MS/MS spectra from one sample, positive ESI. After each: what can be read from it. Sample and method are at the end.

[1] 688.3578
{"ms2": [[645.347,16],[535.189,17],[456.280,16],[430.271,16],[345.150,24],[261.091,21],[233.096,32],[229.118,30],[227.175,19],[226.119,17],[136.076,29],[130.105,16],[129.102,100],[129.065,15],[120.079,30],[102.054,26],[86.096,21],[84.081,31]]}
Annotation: Small ions: 136.076 C8H10NO+, 129.065 C5H9N2O2+, 102.054 C4H8NO2+, 86.096 C5H12N+, 84.081 C5H10N+. Often a marker: 136.076 (tyrosine immonium), 86.096 (leucine or isoleucine immonium), 84.081 (lysine or pipecolate immonium); isomers are possible. RT 253 s.

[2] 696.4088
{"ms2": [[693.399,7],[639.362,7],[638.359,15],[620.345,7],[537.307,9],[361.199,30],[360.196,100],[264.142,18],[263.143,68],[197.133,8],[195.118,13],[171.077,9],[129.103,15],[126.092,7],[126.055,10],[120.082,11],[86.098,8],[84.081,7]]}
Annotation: Small ions: 129.103 C6H13N2O+, 126.092 C7H12NO+, 126.055 C6H8NO2+, 84.081 C5H10N+. RT 254 s.

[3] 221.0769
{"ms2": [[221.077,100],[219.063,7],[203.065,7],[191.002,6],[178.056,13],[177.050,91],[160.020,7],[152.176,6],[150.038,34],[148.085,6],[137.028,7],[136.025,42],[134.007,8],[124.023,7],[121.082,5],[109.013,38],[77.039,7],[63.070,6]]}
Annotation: Small ions: 77.039 C6H5+. RT 255 s.

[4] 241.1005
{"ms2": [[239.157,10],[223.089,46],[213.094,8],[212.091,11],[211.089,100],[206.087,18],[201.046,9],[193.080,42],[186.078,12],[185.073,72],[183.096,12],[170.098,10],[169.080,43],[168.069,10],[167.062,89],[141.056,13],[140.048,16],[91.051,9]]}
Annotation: Best ion formula, uncertain: C11H17N2O2S+. RT 255 s.
Fragment ions: 185.073: C8H13N2OS+ (loss of C3H4O) | 193.080: C10H13N2S+ (loss of CH4O2) | 206.087: C11H14N2S+• | 211.089: C10H15N2OS+ (loss of CH2O) | 223.089: C11H15N2OS+ (loss of H2O)

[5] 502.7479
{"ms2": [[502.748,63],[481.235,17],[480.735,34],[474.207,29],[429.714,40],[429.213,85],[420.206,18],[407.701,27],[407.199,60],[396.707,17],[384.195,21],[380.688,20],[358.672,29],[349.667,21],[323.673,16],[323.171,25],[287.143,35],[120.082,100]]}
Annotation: Small ions: 120.082 C8H10N+. Often a marker: 120.082 (phenylalanine immonium); isomers are possible. RT 255 s.

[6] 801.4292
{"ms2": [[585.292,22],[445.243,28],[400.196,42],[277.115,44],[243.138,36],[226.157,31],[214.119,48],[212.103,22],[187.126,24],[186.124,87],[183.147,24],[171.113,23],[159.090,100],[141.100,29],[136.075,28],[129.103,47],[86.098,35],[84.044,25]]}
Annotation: Small ions: 84.044 C4H6NO+. Often a marker: 84.044 (glutamate or glutamine fragment); isomers are possible. RT 260 s.

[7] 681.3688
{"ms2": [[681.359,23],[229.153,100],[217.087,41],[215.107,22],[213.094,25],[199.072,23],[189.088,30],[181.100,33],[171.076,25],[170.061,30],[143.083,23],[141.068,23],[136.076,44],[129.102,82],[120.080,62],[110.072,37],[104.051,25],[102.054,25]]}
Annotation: Small ions: 171.076 C7H11N2O3+, 136.076 C8H10NO+, 120.080 C8H10N+. Often a marker: 136.076 (tyrosine immonium), 120.080 (phenylalanine immonium); isomers are possible. RT 260 s.

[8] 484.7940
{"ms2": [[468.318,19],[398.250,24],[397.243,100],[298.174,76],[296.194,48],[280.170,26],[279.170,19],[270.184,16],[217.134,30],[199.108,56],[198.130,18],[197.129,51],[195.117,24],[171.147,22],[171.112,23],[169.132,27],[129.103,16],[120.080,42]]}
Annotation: Small ions: 129.103 C6H13N2O+, 120.080 C8H10N+. Often a marker: 120.080 (phenylalanine immonium); isomers are possible. RT 265 s.

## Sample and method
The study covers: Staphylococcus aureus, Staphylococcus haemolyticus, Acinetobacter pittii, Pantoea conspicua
MS platform: maXis
Preparation in this study: 50% MeOH extraction of bacterial isolates; C18 reversed-phase UHPLC, Bruker maXis Impact QTOF, positive mode LC-MS/MS, 5 uL injection.
Extract: 50% methanol
Material: bacterial isolate extract
Method: C18 reversed phase, positive mode, maXis Impact
Data set: Metabolome vs Metagenome Project
Tags: Bacteria, ISS
MassIVE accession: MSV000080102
